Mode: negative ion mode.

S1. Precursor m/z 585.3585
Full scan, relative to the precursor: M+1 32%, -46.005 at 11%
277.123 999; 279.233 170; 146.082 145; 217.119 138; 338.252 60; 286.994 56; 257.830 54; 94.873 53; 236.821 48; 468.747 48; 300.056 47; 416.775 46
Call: Ion formula probably C30H53N2O7S-. Observed at 6.0 min. CE 30.
Peaks:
  m/z 338.252 C20H36NOS-
  m/z 300.056 C12H14NO6S-
  m/z 279.233 C18H31O2-
  m/z 217.119 C9H17N2O4-
  m/z 146.082 C6H12NO3-

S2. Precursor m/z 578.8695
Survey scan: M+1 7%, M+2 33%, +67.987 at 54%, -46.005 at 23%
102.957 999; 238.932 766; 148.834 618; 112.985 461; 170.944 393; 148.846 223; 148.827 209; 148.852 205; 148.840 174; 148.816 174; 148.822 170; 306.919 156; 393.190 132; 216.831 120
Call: Likely inorganic or metal-containing ion. Observed at 6.0 min. CE 30.

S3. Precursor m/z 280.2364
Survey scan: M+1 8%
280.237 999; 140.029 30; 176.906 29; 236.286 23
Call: Ion formula probably C18H31O2-. The selected precursor is its M+1 isotope peak. Observed at 6.1 min. CE 30.

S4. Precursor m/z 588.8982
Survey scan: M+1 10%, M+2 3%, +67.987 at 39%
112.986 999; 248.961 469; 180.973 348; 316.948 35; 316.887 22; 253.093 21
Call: Likely inorganic or metal-containing ion. Observed at 6.1 min. CE 30.

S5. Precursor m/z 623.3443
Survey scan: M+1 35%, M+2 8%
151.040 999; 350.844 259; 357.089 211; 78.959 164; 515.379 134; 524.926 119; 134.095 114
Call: Ion formula probably C33H51O11-. A better scan would help confirm this. Observed at 6.1 min. CE 30.
Peaks:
  m/z 151.040 C8H7O3-

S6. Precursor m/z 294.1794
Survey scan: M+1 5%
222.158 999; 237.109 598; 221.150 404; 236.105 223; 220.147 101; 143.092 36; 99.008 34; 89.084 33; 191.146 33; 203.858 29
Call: The ion is C17H25O4-. The selected precursor is its M+1 isotope peak. Observed at 6.1 min. CE 30.

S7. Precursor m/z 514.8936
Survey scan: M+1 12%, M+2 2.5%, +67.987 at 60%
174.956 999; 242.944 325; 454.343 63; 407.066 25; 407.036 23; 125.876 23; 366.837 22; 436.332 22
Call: Likely inorganic or metal-containing ion. Observed at 6.1 min. CE 30.

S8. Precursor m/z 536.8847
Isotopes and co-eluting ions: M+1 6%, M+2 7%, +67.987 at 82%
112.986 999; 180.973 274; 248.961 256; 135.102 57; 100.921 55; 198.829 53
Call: Likely inorganic or metal-containing ion. Observed at 6.1 min. CE 30.

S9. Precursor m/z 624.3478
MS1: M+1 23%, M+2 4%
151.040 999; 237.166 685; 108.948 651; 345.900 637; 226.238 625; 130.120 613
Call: Ion formula probably C33H51O11-. The selected precursor is its M+1 isotope peak. Observed at 6.1 min. CE 30.

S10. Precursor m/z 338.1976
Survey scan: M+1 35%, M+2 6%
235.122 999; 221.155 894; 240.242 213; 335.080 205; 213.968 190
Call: Ion formula probably C18H28NO5-. A better scan would help confirm this. Observed at 6.1 min. CE 30.
Peaks:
  m/z 235.122 C13H17NO3-•
  m/z 221.155 C14H21O2- loss of C4H7NO3

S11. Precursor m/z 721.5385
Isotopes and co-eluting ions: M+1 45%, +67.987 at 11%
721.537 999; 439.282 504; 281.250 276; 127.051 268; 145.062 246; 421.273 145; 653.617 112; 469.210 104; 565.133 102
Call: Ion formula probably C41H73N2O8-. Observed at 6.1 min. CE 30.
Peaks:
  m/z 721.537 C41H73N2O8- (precursor)
  m/z 439.282 C23H39N2O6-
  m/z 421.273 C23H37N2O5-
  m/z 281.250 C18H33O2-
  m/z 145.062 C5H9N2O3-
  m/z 127.051 C5H7N2O2-

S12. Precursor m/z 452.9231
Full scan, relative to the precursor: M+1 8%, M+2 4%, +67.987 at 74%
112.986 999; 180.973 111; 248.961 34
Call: Likely inorganic or metal-containing ion. Observed at 6.1 min. CE 30.

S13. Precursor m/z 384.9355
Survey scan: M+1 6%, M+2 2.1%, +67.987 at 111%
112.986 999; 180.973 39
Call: Reads as salt cluster ion (C6O6F9Na2-). Observed at 6.1 min. CE 30.

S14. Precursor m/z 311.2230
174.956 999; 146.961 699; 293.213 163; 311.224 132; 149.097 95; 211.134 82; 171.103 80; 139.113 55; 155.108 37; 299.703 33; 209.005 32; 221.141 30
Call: Ion formula probably C18H31O4-. Some main peaks are unassigned, so the spectrum may be mixed. The spectrum may be mixed. Observed at 6.1 min. CE 30.

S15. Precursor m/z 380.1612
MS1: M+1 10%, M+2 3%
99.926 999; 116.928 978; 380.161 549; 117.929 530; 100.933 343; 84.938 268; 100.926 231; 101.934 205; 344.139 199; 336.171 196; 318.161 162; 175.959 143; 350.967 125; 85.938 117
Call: Losses from the precursor: 2 H2O to 344.139, CO2 to 336.171. Observed at 6.1 min. CE 30.

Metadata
Source: Helicoverpa armigera
MS platform: Thermo Fusion Tribrid Orbitrap
This injection: time: mid response (12-24 h); material: whole larvae; medium: artificial diet; method: negative mode; treatment: artificial diet with rCanPI-7 protease inhibitor; sample source: Mid
Dataset: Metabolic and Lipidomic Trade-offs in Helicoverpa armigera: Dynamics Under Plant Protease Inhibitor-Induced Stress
